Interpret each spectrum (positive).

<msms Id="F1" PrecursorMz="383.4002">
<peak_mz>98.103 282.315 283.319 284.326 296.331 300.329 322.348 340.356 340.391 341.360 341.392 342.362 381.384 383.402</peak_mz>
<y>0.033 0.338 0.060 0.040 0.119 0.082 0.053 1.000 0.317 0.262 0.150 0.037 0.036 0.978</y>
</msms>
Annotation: Tentative composition C24H51N2O+. This scan alone may not settle the call. RT 569 s.

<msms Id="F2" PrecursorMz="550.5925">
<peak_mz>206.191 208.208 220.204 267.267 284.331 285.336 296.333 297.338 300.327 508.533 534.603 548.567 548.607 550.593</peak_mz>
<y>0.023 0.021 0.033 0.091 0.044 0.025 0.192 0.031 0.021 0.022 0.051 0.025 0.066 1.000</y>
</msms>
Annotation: Tentative composition C37H76NO+. RT 571 s.

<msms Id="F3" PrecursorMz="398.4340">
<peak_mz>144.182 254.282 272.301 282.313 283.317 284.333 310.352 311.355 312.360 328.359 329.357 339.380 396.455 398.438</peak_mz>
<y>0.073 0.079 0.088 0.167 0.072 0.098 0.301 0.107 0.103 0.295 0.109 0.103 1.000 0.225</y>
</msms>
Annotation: Tentative composition C26H56NO+. Much of the strong signal is not assigned to this ion. RT 572 s.

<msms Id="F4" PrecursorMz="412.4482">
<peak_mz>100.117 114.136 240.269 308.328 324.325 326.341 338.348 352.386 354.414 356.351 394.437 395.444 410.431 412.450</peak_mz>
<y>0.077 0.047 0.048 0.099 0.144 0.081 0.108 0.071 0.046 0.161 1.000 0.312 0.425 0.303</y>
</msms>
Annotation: Tentative composition C27H58NO+. This scan alone may not settle the call. RT 576 s.

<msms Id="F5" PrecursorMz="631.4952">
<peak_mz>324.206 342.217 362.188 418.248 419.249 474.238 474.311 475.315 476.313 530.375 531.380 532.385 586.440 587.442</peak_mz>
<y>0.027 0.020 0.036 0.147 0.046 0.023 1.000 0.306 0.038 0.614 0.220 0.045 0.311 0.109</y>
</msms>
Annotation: Tentative composition C37H68NaO6+. This scan alone may not settle the call. Much of the strong signal is not assigned to this ion. RT 581 s.

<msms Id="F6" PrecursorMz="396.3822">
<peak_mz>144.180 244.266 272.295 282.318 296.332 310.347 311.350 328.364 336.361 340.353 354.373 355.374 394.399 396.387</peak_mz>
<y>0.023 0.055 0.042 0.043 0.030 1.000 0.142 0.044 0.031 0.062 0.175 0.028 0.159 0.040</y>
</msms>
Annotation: Tentative composition C25H50NO2+. RT 583 s.
Peak assignments: m/z 244.266 C15H34NO+; m/z 272.295 C17H38NO+; m/z 282.318 C19H40N+; m/z 310.347 C21H44N+ (C4H6O2 lost); m/z 354.373 C23H48NO+ (C2H2O lost); m/z 396.387 precursor

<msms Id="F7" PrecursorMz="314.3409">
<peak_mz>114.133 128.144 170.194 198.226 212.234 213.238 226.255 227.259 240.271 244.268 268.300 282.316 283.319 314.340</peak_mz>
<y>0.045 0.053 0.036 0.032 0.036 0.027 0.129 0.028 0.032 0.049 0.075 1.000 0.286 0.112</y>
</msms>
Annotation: Neutral losses: CH4O to 282.316. Tentative formulas, best first: C20H44NO+ 0.63. The first would be C20H43NO as [M+H]+. Assuming C20H44NO+: fragment formulas: 282.316 C19H40N+, 268.300 C18H38N+, 226.255 C15H32N+, 128.144 C8H18N+. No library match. RT 586 s.

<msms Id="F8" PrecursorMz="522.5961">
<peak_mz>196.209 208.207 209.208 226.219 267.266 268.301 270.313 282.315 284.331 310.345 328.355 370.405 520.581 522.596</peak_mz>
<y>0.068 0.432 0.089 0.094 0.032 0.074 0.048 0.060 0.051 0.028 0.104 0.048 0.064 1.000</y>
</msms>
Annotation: Tentative composition C36H76N+. This scan alone may not settle the call. RT 592 s.

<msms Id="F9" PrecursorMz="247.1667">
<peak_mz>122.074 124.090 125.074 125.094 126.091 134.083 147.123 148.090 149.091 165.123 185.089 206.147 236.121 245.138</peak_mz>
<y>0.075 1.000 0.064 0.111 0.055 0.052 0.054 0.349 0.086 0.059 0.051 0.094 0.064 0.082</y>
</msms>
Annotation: Ion formula C12H19N6+; adduct and structure open. This scan alone may not settle the call. Much of the strong signal is not assigned to this ion. RT 603 s.

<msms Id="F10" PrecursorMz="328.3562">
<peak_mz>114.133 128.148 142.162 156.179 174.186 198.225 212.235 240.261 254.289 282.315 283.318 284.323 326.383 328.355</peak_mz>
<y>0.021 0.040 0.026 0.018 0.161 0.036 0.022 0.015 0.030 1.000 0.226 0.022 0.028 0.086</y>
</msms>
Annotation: Tentative composition C21H46NO+. This spectrum alone may not be enough to confirm it. RT 604 s.

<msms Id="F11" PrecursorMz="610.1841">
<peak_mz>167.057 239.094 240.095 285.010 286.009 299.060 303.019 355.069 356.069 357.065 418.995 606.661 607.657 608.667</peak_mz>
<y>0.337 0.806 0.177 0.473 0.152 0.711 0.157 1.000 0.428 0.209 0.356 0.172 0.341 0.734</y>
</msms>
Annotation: Likely siloxane background ion. This scan alone may not settle the call. RT 604 s.

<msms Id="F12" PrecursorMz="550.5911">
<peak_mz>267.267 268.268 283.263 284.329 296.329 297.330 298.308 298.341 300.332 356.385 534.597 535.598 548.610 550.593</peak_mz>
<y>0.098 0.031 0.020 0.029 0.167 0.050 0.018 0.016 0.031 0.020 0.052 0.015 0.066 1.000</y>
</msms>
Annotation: Tentative composition C37H76NO+. This scan alone may not settle the call. RT 607 s.

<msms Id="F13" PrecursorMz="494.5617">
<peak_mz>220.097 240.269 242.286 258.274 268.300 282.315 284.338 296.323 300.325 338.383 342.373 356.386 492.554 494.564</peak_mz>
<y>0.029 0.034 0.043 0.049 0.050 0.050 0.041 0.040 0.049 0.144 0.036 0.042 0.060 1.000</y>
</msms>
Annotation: Tentative formulas, best first: C34H72N+ 0.17. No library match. RT 609 s.

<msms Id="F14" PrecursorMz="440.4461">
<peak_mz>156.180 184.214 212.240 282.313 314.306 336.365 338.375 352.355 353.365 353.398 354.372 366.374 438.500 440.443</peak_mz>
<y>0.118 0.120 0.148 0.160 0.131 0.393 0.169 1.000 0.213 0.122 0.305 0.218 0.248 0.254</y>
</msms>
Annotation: Tentative composition C28H58NO2+. RT 609 s.

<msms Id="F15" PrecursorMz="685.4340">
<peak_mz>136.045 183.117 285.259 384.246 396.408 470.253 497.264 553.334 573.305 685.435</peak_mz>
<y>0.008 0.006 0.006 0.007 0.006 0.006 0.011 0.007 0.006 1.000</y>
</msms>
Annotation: Likely Tris(2,4-di-tert-butylphenyl)phosphate, CC(C)(C)c1ccc(OP(=O)(Oc2ccc(C(C)(C)C)cc2C(C)(C)C)Oc2ccc(C(C)(C)C)cc2C(C)(C)C)c(C(C)(C)C)c1 (C42H63O4P, [M+Na]+). Class: Organic phosphoric acids and derivatives. This ion alone may not settle the call. RT 611 s.
Peak assignments: m/z 285.259 C21H33+; m/z 685.435 precursor

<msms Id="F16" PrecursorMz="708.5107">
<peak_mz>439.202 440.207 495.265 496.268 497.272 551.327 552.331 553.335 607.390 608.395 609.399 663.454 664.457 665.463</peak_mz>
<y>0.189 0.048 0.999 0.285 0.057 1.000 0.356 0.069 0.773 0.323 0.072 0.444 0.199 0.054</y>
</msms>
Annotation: Tentative formulas, best first: C37H75NO9P+ 0.09. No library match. RT 614 s.

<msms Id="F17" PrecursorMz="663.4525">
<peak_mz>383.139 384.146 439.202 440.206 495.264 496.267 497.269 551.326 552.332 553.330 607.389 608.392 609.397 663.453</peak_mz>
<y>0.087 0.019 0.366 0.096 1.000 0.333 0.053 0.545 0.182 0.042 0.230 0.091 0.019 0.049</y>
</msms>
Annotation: Tentative composition C42H64O4P+. This ion alone may not settle the call. RT 614 s.

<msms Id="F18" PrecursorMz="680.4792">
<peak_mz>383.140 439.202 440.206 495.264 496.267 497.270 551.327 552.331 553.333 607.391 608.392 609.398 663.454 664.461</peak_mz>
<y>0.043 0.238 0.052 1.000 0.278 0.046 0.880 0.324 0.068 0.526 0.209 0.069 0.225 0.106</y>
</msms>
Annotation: Tentative composition C42H67NO4P+. Class: Organic phosphoric acids and derivatives. RT 616 s.
Peak assignments: m/z 383.140 C22H24O4P+; m/z 439.202 C26H32O4P+; m/z 551.327 C34H48O4P+; m/z 607.391 C38H56O4P+ (C4H11N lost); m/z 663.454 C42H64O4P+ (NH3 lost); m/z 664.461 C42H65O4P+•

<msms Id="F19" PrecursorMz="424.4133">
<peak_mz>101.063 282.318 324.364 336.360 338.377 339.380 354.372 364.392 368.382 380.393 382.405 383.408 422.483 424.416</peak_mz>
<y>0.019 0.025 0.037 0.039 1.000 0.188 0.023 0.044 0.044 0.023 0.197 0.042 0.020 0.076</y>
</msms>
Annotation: Tentative composition C27H54NO2+. RT 622 s.
Peak assignments: m/z 338.377 C23H48N+ (C4H6O2 lost); m/z 382.405 C25H52NO+ (C2H2O lost); m/z 424.416 precursor

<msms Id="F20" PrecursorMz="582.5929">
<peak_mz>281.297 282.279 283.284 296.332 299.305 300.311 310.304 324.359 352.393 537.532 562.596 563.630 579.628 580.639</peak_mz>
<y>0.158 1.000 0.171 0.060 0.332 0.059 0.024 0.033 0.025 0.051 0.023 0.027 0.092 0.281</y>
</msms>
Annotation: Tentatively N-[2-(hexadecanoylamino)ethyl]octadecanamide, CCCCCCCCCCCCCCCCCC(=O)NCCNC(=O)CCCCCCCCCCCCCCC or a related isomer (C36H72N2O2, [M+NH4]+). This scan alone may not settle the call. RT 624 s.
Peak assignments: m/z 281.297 C18H37N2+; m/z 282.279 C18H36NO+; m/z 296.332 C20H42N+; m/z 299.305 C18H39N2O+
Possible structures for C36H72N2O2 [M+NH4]+ (probability): N-[2-(hexadecanoylamino)ethyl]octadecanamide, CCCCCCCCCCCCCCCCCC(=O)NCCNC(=O)CCCCCCCCCCCCCCC, p=67%; not listed, p=33%

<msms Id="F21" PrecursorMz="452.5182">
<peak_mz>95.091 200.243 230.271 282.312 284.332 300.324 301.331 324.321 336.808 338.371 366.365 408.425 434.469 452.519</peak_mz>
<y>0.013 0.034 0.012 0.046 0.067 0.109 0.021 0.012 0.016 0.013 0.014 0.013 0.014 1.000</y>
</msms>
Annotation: Tentative composition C31H66N+. RT 633 s.

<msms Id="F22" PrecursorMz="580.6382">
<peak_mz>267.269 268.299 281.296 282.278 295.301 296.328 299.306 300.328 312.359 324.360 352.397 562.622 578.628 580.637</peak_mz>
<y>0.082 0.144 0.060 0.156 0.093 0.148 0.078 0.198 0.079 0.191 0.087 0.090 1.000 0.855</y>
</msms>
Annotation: Tentative composition C39H82NO+. RT 633 s.

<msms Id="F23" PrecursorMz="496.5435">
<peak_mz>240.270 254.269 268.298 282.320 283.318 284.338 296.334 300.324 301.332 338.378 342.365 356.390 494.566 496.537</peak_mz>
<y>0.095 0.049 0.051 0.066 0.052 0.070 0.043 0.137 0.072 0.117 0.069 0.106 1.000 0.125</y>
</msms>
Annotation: Ion formula C33H70NO+; adduct and structure open. This scan alone may not settle the call. RT 633 s.

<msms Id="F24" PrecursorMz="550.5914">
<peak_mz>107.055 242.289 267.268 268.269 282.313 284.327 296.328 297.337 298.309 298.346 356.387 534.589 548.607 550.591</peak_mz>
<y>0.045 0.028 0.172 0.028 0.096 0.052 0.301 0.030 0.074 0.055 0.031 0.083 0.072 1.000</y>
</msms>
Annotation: Tentative composition C37H76NO+. This scan alone may not settle the call. RT 639 s.

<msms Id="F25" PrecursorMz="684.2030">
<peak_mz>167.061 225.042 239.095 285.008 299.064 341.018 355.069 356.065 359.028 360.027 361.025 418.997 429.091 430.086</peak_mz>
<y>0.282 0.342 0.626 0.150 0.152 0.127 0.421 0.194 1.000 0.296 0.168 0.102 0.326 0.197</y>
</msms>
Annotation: Likely siloxane background ion. RT 640 s.

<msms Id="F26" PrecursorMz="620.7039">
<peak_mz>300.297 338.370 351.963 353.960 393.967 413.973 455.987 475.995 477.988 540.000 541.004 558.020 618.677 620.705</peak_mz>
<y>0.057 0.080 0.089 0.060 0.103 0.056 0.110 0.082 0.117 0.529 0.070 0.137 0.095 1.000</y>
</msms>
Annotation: Likely inorganic or metal-containing ion. RT 643 s.

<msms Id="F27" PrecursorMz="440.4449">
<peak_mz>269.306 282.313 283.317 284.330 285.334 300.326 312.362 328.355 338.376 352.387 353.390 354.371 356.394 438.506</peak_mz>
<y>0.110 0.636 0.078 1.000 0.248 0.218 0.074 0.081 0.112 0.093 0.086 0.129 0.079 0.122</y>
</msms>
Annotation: Tentative composition C28H58NO2+. This scan alone may not settle the call. RT 644 s.

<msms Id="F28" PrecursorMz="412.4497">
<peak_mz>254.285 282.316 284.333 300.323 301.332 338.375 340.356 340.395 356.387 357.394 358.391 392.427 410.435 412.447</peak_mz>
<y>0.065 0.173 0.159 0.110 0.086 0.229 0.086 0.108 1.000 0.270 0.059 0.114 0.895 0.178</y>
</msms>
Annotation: Tentative composition C27H58NO+. This scan alone may not settle the call. RT 645 s.

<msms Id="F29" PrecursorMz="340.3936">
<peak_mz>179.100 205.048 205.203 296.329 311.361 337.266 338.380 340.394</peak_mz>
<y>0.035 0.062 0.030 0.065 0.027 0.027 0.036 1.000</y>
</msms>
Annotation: Tentative composition C23H50N+. This scan alone may not settle the call. RT 645 s.

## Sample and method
Source: Trachymyrmex septentrionalis
MS platform: impact
Run details: extract: dichloromethane-methanol 2:1; treatment: Trichoderma sp. JKS1921; material: ant
Project: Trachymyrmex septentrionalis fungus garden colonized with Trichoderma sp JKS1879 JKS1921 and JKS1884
